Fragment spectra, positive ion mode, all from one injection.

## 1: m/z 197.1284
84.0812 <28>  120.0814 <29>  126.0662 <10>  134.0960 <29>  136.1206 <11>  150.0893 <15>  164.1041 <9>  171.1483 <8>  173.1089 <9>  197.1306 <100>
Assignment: Small ions: 134.0960 C9H12N+, 120.0814 C8H10N+, 84.0812 C5H10N+. Commonly read as 120.0814 (phenylalanine immonium), 84.0812 (lysine or pipecolate immonium), though other structures fit. Formula candidates: C10H17N2O2+ 0.53. Retention 75 s.

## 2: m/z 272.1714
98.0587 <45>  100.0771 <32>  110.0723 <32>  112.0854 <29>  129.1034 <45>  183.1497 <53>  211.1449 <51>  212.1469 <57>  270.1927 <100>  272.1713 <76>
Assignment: Ion formula probably C11H22N5O3+. This scan alone may not settle the call. Retention 75 s.

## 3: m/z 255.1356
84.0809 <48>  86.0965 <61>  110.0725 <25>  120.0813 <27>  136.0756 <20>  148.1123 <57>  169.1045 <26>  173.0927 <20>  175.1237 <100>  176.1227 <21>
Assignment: Ion formula probably C12H19N2O4+. Retention 76 s.

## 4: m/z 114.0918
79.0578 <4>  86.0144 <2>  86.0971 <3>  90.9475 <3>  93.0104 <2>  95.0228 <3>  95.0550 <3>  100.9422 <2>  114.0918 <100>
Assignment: Neutral losses: CO to 86.0971. Ion C6H12NO+, likely [M+H]+ of C6H11NO; structure open. Retention 83 s.

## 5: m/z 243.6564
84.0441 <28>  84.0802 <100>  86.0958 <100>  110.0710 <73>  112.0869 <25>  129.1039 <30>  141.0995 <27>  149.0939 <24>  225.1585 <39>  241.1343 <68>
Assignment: Not annotated. Retention 74 s.

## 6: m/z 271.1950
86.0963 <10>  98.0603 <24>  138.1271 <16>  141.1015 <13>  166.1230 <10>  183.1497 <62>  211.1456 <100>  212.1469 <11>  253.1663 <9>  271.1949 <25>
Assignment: Small ions: 86.0963 C5H12N+. Retention 81 s.

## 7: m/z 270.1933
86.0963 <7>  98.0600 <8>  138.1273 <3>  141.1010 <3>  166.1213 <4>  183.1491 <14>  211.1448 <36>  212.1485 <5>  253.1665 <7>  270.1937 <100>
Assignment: Neutral losses: NH3 to 253.1665. Fragments: 211.1448 C11H19N2O2+, 183.1491 C10H19N2O+, 98.0600 C5H8NO+. [M+H]+ of C12H23N5O2; a weak lead is cyclo(L-Leu-Arg), CC(C)CC1NC(=O)C(CCCNC(=N)N)NC1=O or something close to it. Class: Carboxylic acids and derivatives. Retention 85 s.
Candidates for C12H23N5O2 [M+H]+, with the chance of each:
  cyclo(L-Leu-Arg), CC(C)CC1NC(=O)C(CCCNC(=N)N)NC1=O, p=44%
  CCC(C)C1NC(=O)C(CCCNC(=N)N)NC1=O (in silico), p=7%
  something else, p=49%

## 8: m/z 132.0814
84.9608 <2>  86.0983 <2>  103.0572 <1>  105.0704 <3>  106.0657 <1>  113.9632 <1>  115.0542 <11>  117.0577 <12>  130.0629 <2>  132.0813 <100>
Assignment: Neutral losses: NH3 to 115.0542, HCN to 105.0704. Ion formula C9H10N+; adduct and structure open. This scan alone may not settle the call. Retention 75 s.

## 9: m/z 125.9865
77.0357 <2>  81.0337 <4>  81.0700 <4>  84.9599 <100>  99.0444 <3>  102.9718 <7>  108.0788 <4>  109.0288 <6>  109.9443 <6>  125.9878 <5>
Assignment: Probably not a sample metabolite as such: calcium adduct ion, CaC3H4NO2+. Retention 80 s.

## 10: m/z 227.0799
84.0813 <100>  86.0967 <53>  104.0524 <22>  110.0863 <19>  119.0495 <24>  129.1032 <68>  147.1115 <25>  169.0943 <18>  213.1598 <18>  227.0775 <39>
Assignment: Neutral losses: H3PO4 to 129.1032. Small ions: 129.1032 C6H13N2O+, 86.0967 C5H12N+, 84.0813 C5H10N+. Commonly read as 86.0967 (leucine or isoleucine immonium), 84.0813 (lysine or pipecolate immonium), though other structures fit. Retention 83 s.

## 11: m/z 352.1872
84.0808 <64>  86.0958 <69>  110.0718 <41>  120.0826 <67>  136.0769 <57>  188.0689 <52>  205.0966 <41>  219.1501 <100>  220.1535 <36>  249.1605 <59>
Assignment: Ion formula probably C17H26N3O5+. Retention 84 s.
Candidates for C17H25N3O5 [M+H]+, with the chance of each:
  Tyr-Leu-Gly, CC(C)CC(NC(=O)C(N)Cc1ccc(O)cc1)C(=O)NCC(=O)O, p=14%
  Leu-Tyr-Gly, CC(C)CC(N)C(=O)NC(Cc1ccc(O)cc1)C(=O)NCC(=O)O, p=7%
  Tyr-Ile-Gly, CCC(C)C(NC(=O)C(N)Cc1ccc(O)cc1)C(=O)NCC(=O)O, p=5%
  Ile-Tyr-Gly, CCC(C)C(N)C(=O)NC(Cc1ccc(O)cc1)C(=O)NCC(=O)O, p=4%
  something else, p=70%

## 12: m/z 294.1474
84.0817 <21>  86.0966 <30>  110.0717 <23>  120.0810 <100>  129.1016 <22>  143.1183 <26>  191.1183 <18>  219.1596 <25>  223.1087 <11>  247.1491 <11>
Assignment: Ion formula probably C17H21NNaO2+. Retention 78 s.

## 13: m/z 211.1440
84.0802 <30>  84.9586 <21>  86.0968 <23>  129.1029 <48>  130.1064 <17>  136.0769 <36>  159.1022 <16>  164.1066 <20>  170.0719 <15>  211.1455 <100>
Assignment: Ion formula probably C11H19N2O2+. Retention 83 s.

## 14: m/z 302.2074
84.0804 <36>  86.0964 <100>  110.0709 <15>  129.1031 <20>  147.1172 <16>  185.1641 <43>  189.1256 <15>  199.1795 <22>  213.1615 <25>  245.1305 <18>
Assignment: Ion C14H28N3O4+, likely [M+H]+ of C14H27N3O4; structure open. This scan alone may not settle the call. Retention 76 s.
Candidates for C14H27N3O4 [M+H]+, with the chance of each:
  Leu-Ile-Gly, CCC(C)C(NC(=O)C(N)CC(C)C)C(=O)NCC(=O)O, p=12%
  Leu-Val-Ala, CC(C)CC(N)C(=O)NC(C(=O)NC(C)C(=O)O)C(C)C, p=5%
  Ile-Gly-Ile, CCC(C)C(N)C(=O)NCC(=O)NC(C(=O)O)C(C)CC, p=3%
  Val-Ile-Ala, CCC(C)C(NC(=O)C(N)C(C)C)C(=O)NC(C)C(=O)O, p=3%
  something else, p=77%

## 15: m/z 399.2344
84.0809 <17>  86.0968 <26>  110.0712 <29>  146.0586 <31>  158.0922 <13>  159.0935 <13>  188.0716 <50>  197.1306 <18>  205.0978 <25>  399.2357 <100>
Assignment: [M+H]+ of C17H30N6O5; a weak lead is Pyroglutamylisoleucylarginine, CCC(C)C(NC(=O)C1CCC(=O)N1)C(=O)NC(CCCN=C(N)N)C(=O)O or something close to it. Retention 74 s.

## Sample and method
Sample origin: Eggerthella lenta
Mass spectrometer: maXis
Preparation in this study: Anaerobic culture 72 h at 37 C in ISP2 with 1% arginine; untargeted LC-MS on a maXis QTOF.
Sample: medium: ISP2 with 1% arginine; method: maXis; strain: DSM2243UCSF; setting: anaerobic, 37 C; time: 72 h
Project: UCSF E lenta cultures of 30 isolates
